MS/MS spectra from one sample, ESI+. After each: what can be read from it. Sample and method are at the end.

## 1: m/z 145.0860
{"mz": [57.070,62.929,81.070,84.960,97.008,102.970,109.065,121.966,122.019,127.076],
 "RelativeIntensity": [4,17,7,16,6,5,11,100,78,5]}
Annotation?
Tentative composition C7H13O3+. Much of the strong signal is not assigned to this ion. Retention time: 7.8 min.

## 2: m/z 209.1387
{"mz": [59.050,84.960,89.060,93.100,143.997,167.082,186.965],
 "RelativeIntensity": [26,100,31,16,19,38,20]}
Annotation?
The ion is C9H21O5+. Retention time: 7.3 min.

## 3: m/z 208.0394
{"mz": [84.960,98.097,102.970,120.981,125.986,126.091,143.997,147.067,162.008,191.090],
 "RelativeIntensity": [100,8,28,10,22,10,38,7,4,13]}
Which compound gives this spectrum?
Likely calcium adduct ion: CaC7H10N3O2+. Estimated probability 0.80. Retention time: 8.0 min.

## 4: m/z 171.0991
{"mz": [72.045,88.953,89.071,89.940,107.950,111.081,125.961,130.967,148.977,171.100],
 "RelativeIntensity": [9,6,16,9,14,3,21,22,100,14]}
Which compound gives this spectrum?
Unassigned. Retention time: 7.8 min.

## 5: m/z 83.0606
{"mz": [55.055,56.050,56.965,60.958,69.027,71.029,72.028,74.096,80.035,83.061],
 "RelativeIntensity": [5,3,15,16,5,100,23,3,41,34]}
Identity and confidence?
Tentative composition C4H7N2+. A better scan would help confirm this. Much of the strong signal is not assigned to this ion. Retention time: 7.4 min.

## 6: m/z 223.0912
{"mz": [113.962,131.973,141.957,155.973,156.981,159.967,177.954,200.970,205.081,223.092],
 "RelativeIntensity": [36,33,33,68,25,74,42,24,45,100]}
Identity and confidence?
Precursor loses H2O to 205.081. Retention time: 7.9 min.

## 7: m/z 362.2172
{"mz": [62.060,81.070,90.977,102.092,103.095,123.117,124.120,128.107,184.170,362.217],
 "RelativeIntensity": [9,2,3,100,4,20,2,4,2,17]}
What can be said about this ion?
Formula candidates: C17H32NO7+ (score 0.90, explains 82%). Retention time: 7.2 min.

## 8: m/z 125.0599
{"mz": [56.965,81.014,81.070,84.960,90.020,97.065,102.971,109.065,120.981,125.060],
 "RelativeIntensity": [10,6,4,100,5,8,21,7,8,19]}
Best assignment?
Tentative composition C7H9O2+. The call may need more than this one scan. Much of the strong signal is not assigned to this ion. Retention time: 7.7 min.

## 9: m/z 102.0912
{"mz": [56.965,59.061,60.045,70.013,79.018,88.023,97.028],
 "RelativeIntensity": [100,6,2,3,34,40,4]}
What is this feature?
Tentative composition C5H12NO+. The call may need more than this one scan. Much of the strong signal is not assigned to this ion. Retention time: 8.1 min.

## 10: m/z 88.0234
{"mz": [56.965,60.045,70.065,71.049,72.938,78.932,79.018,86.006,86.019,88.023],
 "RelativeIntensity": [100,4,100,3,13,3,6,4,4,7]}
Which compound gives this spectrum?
No confident match or formula. Retention time: 8.3 min.

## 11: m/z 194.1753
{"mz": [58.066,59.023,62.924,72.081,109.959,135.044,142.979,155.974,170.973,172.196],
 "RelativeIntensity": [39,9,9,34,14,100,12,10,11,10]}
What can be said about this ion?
Unknown. Retention time: 7.5 min.

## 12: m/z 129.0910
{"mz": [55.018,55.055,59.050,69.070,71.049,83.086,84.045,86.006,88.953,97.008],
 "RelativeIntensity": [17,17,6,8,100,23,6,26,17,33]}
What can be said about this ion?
C7H13O2+; most likely C7H12O2 as [M+H]+. No structure assigned. Estimated probability 0.90. Retention time: 7.6 min.
Annotated peaks: 55.018 C3H3O+ loss of C4H10O; 55.055 C4H7+ loss of C3H6O2; 59.050 C3H7O+ loss of C4H6O; 69.070 C5H9+ loss of C2H4O2; 71.049 C4H7O+ loss of C3H6O; 83.086 C6H11+ loss of CH2O2

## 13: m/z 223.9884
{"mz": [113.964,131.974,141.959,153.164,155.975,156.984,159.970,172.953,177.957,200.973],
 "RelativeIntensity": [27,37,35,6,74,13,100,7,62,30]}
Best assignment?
Likely inorganic or metal-containing ion. Estimated probability 0.80. Retention time: 7.5 min.

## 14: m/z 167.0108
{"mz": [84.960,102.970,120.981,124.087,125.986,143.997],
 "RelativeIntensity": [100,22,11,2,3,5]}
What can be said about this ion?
Likely calcium adduct ion: CaC3H8N2O2Na+. Estimated probability 0.86. Retention time: 7.9 min.

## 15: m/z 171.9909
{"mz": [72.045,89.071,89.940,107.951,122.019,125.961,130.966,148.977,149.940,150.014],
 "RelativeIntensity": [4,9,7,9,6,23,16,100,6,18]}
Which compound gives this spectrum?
Likely iron adduct ion: FeC2H9N2O2Na+. Estimated probability 0.91. Retention time: 7.9 min.

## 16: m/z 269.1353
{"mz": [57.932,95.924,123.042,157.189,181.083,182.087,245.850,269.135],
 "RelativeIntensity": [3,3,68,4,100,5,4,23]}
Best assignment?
Tentative composition C12H22NaO5+. Estimated probability 0.67. Retention time: 8.1 min.
Annotated peaks: 123.042 C5H8NaO2+ loss of C7H14O3; 181.083 C8H14NaO3+ loss of C4H8O2; 269.135 precursor

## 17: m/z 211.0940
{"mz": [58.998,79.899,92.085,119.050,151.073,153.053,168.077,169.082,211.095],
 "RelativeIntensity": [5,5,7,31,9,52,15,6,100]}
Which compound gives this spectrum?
Tentative composition C9H16NaO4+. Estimated probability 0.83. Retention time: 8.1 min.
Annotated peaks: 119.050 C8H7O+ loss of CH9NaO3; 151.073 C7H12NaO2+ loss of C2H4O2; 153.053 C6H10NaO3+ loss of C3H6O; 211.095 precursor

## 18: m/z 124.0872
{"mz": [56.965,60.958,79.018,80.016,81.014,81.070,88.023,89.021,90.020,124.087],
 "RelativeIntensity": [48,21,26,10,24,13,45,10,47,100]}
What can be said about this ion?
Tentative composition C6H10N3+. The call may need more than this one scan. Much of the strong signal is not assigned to this ion. Retention time: 8.3 min.

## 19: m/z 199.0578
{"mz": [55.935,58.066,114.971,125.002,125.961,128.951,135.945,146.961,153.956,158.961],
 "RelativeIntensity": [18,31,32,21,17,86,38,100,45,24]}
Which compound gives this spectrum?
Not annotated. Retention time: 7.3 min.

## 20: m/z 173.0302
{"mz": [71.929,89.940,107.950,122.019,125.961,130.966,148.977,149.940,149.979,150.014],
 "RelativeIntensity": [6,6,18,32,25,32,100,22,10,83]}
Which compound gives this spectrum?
Likely inorganic or metal-containing ion. Estimated probability 0.80. Retention time: 8.3 min.

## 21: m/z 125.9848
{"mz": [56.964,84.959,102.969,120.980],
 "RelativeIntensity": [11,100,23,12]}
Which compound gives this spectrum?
Likely calcium adduct ion: CaC3H4NO2+. Estimated probability 0.89. Retention time: 7.9 min.

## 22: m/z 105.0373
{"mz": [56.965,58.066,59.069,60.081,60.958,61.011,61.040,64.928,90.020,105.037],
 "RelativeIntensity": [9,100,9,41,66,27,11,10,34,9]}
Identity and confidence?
The ion is C4H9OS+. A better scan would help confirm this. Retention time: 7.3 min.

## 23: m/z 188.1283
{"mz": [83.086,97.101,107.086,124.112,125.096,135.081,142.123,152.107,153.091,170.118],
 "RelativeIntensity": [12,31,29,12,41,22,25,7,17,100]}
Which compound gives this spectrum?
[M+H]+ of C9H17NO3; best candidate, uncertain: 9-amino-9-oxononanoic acid, NC(=O)CCCCCCCC(=O)O. Likely class: Fatty Acyls. Estimated probability 0.53. Retention time: 8.2 min.
Annotated peaks: 83.086 C6H11+ loss of C3H7NO3; 97.101 C7H13+ loss of C2H5NO3; 107.086 C8H11+ loss of CH7NO3; 124.112 C8H14N+ loss of CH2O2 + H2O; 125.096 C8H13O+ loss of CH5NO2; 135.081 C9H11O+ loss of 2 H2O + NH3; 142.123 C8H16NO+ loss of CH2O2; 152.107 C9H14NO+ loss of 2 H2O; 153.091 C9H13O2+ loss of H2O + NH3; 170.118 C9H16NO2+ loss of H2O
Candidates for C9H17NO3 [M+H]+, with the chance of each: 9-amino-9-oxononanoic acid, NC(=O)CCCCCCCC(=O)O (53%); 8-amino-7-oxononanoic acid, CC(N)C(=O)CCCCCC(=O)O (7%); 8-amino-2-methyl-8-oxooctanoic acid, CC(CCCCCC(N)=O)C(=O)O (5%); other (35%)

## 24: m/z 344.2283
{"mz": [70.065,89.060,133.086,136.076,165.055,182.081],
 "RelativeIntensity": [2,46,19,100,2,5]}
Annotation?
Tentative composition C14H34NO8+. Estimated probability 0.71. Retention time: 7.5 min.
Annotated peaks: 89.060 C4H9O2+; 133.086 C6H13O3+; 182.081 C9H12NO3+ loss of C5H22O5

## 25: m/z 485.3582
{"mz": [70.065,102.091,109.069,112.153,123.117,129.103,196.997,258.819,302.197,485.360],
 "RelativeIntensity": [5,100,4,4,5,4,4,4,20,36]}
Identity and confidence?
[M+H]+ of C26H48N2O6; best candidate, uncertain: CC1(C)CC(OC(=O)CCC(=O)OC2CC(C)(C)N(CCO)C(C)(C)C2)CC(C)(C)N1CCO. Estimated probability 0.69. Retention time: 7.7 min.
Annotated peaks: 70.065 C4H8N+; 102.091 C5H12NO+; 123.117 C9H15+; 302.197 C15H28NO5+ loss of C11H21NO; 485.360 precursor
Candidates for C26H48N2O6 [M+H]+, with the chance of each: CC1(C)CC(OC(=O)CCC(=O)OC2CC(C)(C)N(CCO)C(C)(C)C2)CC(C)(C)N1CCO (69%); CCON1C(C)(C)CC(OC(=O)CCC(=O)OC2CC(C)(C)N(OCC)C(C)(C)C2)CC1(C)C (4%); other (27%)

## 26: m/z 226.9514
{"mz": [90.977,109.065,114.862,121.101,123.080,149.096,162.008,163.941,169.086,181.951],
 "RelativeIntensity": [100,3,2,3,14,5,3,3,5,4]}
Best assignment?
Likely inorganic or metal-containing ion. Estimated probability 0.80. Retention time: 7.9 min.

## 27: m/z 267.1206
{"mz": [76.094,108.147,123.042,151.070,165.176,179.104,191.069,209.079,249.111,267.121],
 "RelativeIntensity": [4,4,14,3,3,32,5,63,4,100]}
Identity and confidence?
C12H20NaO5+; most likely C12H20O5 as [M+Na]+. No structure assigned. Estimated probability 0.89. Retention time: 8.2 min.
Annotated peaks: 123.042 C5H8NaO2+ loss of C7H12O3; 179.104 C9H16NaO2+ loss of C3H4O3; 191.069 C9H12NaO3+ loss of C3H8O2; 209.079 C9H14NaO4+ loss of C3H6O; 249.111 C12H18NaO4+ loss of H2O; 267.121 precursor

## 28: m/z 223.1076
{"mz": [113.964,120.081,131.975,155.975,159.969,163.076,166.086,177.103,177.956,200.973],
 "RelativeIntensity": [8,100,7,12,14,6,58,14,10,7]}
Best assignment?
[M+H]+ of C11H14N2O3; probably Glycyl-phenylalanine, NCC(=O)NC(Cc1ccccc1)C(=O)O or a near isomer. Estimated probability 0.88. Retention time: 7.5 min.
Annotated peaks: 120.081 C8H10N+ loss of C3H5NO3; 163.076 C10H11O2+ loss of CH4N2O; 166.086 C9H12NO2+ loss of C2H3NO; 177.103 C10H13N2O+ loss of CH2O2
Candidates for C11H14N2O3 [M+H]+, with the chance of each: Glycyl-phenylalanine, NCC(=O)NC(Cc1ccccc1)C(=O)O (88%); other (12%)

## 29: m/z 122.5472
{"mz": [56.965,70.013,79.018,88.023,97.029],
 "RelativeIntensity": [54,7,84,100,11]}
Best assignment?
Not annotated. Retention time: 7.4 min.

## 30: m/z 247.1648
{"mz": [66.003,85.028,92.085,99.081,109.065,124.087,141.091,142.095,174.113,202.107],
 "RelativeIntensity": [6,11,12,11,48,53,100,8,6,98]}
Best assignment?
Possibly a dimer of the ion at 124.087. Precursor loses C2H7N to 202.107. Retention time: 8.1 min.

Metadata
Method: positive mode, data-dependent MS2, Q Exactive
Run type: pooled QC
Title: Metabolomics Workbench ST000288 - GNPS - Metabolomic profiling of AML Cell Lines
